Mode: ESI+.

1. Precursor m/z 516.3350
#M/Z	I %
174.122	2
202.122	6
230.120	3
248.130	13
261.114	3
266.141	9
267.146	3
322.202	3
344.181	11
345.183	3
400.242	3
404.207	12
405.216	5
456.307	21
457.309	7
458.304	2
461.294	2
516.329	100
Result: Ion C28H47NNaO6+, likely [M+Na]+ of C28H47NO6; structure open. Observed at 4.4 min.
Peak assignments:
  516.329 C28H47NNaO6+ precursor
  456.307 C26H43NNaO4+ (loss of C2H4O2)
  404.207 C20H31NNaO6+
  266.141 C14H20NO4+
  248.130 C14H18NO3+
  230.120 C14H16NO2+

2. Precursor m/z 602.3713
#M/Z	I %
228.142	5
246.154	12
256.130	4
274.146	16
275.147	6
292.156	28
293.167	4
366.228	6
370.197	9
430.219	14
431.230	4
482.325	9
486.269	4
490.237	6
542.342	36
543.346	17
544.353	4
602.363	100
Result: Best ion formula, uncertain: C32H53NNaO8+. Observed at 4.4 min.
Peak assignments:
  602.363 C32H53NNaO8+ precursor
  542.342 C30H49NNaO6+ (loss of C2H4O2)
  430.219 C22H33NNaO6+
  274.146 C16H20NO3+
  256.130 C14H19NNaO2+

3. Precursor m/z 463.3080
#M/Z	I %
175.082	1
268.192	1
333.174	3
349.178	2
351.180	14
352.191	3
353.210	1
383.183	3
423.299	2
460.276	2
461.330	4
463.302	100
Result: Best ion formula, uncertain: C25H44NaO6+. A better scan would help confirm this. Observed at 4.5 min.

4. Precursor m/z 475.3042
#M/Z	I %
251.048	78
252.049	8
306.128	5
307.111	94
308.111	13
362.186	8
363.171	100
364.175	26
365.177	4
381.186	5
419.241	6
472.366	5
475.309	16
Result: Best ion formula, uncertain: C28H44O4P+. A better scan would help confirm this. Observed at 4.6 min.
Candidates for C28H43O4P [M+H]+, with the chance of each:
  42% bis(2,4-ditert-butylphenyl) hydrogen phosphate, CC(C)(C)c1ccc(OP(=O)(O)Oc2ccc(C(C)(C)C)cc2C(C)(C)C)c(C(C)(C)C)c1
  58% none of these
Peak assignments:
  419.241 C24H36O4P+ (loss of C4H8)
  363.171 C20H28O4P+
  307.111 C16H20O4P+

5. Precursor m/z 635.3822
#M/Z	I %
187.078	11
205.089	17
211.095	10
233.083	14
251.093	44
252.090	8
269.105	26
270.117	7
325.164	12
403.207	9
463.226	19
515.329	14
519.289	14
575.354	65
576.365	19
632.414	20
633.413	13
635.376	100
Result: Ion C33H56NaO10+, likely [M+Na]+ of C33H56O10; structure open. Observed at 4.9 min.
Peak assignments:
  635.376 C33H56NaO10+ precursor
  575.354 C31H52NaO8+ (loss of C2H4O2)
  519.289 C27H44NaO8+
  515.329 C27H47O9+
  403.207 C21H32NaO6+
  269.105 C13H17O6+
  233.083 C13H13O4+
  205.089 C12H13O3+
  187.078 C12H11O2+

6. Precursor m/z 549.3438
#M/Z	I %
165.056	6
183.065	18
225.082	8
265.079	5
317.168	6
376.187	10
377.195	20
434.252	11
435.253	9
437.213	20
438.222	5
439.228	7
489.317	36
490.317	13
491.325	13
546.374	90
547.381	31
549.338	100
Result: Best ion formula, uncertain: C29H50NaO8+. A better scan would help confirm this. Observed at 5.1 min.

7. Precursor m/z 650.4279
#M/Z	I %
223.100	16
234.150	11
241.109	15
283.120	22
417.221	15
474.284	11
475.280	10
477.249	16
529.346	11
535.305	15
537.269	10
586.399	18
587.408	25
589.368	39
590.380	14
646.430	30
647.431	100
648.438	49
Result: Composition C34H61NNaO9+; not identified further. A better scan would help confirm this. Observed at 5.1 min.

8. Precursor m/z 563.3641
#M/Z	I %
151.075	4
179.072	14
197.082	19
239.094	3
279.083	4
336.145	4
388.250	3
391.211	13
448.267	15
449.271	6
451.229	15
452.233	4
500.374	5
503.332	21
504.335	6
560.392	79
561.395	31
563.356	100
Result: Ion C30H52NaO8+, likely [M+Na]+ of C30H52O8; structure open. Observed at 5.2 min.

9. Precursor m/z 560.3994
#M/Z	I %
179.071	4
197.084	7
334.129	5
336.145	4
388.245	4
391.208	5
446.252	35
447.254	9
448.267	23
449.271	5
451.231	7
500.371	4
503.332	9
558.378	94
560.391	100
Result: Best ion formula, uncertain: C31H55NNaO6+. A better scan would help confirm this. Observed at 5.2 min.

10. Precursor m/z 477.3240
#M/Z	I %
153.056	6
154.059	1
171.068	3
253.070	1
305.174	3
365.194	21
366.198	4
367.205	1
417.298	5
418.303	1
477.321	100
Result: Ion C26H46NaO6+, likely [M+Na]+ of C26H46O6; structure open. A better scan would help confirm this. Observed at 5.2 min.
Peak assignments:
  477.321 C26H46NaO6+ precursor
  417.298 C24H42NaO4+ (loss of C2H4O2)
  365.194 C18H30NaO6+
  305.174 C16H26NaO4+
  171.068 C8H11O4+
  153.056 C8H9O3+

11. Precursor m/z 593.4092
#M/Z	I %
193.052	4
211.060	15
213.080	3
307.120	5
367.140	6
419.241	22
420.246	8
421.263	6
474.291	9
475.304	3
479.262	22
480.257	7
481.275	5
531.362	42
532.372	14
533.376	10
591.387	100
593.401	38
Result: Best ion formula, uncertain: C32H58NaO8+. A better scan would help confirm this. Observed at 5.6 min.
Candidates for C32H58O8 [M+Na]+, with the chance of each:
  30% tris(2-ethylhexyl) 2-acetyloxypropane-1,2,3-tricarboxylate, CCCCC(CC)COC(=O)CC(CC(=O)OCC(CC)CCCC)(OC(C)=O)C(=O)OCC(CC)CCCC
  70% none of these
Peak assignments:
  593.401 C32H58NaO8+ precursor
  531.362 C30H52NaO6+ (loss of C2H6O2)
  481.275 C24H42NaO8+
  479.262 C24H40NaO8+
  421.263 C22H38NaO6+
  419.241 C22H36NaO6+
  367.140 C16H24NaO8+
  193.052 C10H9O4+

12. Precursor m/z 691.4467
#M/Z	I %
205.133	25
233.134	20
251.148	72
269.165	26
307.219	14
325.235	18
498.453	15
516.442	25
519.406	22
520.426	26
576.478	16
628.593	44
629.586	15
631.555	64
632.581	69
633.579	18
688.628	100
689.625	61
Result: Best ion formula, uncertain: C37H64NaO10+. A better scan would help confirm this. Much of the strong signal is not assigned to this ion. Observed at 5.7 min.

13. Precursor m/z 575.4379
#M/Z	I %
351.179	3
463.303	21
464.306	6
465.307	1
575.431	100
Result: Ion C33H60NaO6+, likely [M+Na]+ of C33H60O6; structure open. Observed at 6.6 min.
Candidates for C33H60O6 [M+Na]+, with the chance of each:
  30% tris(2-ethylhexyl) cyclohexane-1,2,4-tricarboxylate, CCCCC(CC)COC(=O)C1CCC(C(=O)OCC(CC)CCCC)C(C(=O)OCC(CC)CCCC)C1
  10% tris(2-ethylhexyl) cyclohexane-1,3,5-tricarboxylate, CCCCC(CC)COC(=O)C1CC(C(=O)OCC(CC)CCCC)CC(C(=O)OCC(CC)CCCC)C1
  4% tris(2-ethylhexyl) cyclohexane-1,2,3-tricarboxylate, CCCCC(CC)COC(=O)C1CCCC(C(=O)OCC(CC)CCCC)C1C(=O)OCC(CC)CCCC
  3% tris(6-methylheptyl) cyclohexane-1,2,4-tricarboxylate, CC(C)CCCCCOC(=O)C1CCC(C(=O)OCCCCCC(C)C)C(C(=O)OCCCCCC(C)C)C1
  53% none of these
Peak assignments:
  575.431 C33H60NaO6+ precursor
  463.303 C25H44NaO6+
  351.179 C17H28NaO6+

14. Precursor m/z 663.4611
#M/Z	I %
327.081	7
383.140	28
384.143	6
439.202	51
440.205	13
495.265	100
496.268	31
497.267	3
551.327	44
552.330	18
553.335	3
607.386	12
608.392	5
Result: Likely Tris(2,4-di-tert-butylphenyl)phosphate, CC(C)(C)c1ccc(OP(=O)(Oc2ccc(C(C)(C)C)cc2C(C)(C)C)Oc2ccc(C(C)(C)C)cc2C(C)(C)C)c(C(C)(C)C)c1 (C42H63O4P, [M+H]+). Likely class: Organic phosphoric acids and derivatives. Observed at 7.5 min.
Candidates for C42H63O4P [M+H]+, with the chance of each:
  84% Tris(2,4-di-tert-butylphenyl)phosphate, CC(C)(C)c1ccc(OP(=O)(Oc2ccc(C(C)(C)C)cc2C(C)(C)C)Oc2ccc(C(C)(C)C)cc2C(C)(C)C)c(C(C)(C)C)c1
  16% none of these
Peak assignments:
  551.327 C34H48O4P+
  495.265 C30H40O4P+
  439.202 C26H32O4P+
  383.140 C22H24O4P+

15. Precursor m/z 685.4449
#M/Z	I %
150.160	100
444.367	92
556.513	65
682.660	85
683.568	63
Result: Best ion formula, uncertain: C42H63NaO4P+. Another ion of the same compound would help confirm this. Observed at 7.8 min.

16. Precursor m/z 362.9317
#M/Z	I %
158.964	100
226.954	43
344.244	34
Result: Reads as inorganic or metal-containing ion. A better scan would help confirm this. Observed at 8.6 min.

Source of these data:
Listed for the study as a whole: unidentified soil organisms, unidentified plant colonizing microorganisms
Acquired on: micrOTOF-Q II
Preparation in this study: Swabs soaked in ethyl acetate used to sample plant surfaces and soil; extracts analysed by LC-MS on a micrOTOF-Q II.
This injection: material: leaf swab; extract: ethyl acetate
Study: Tomato Plant 3D Swabs with controls
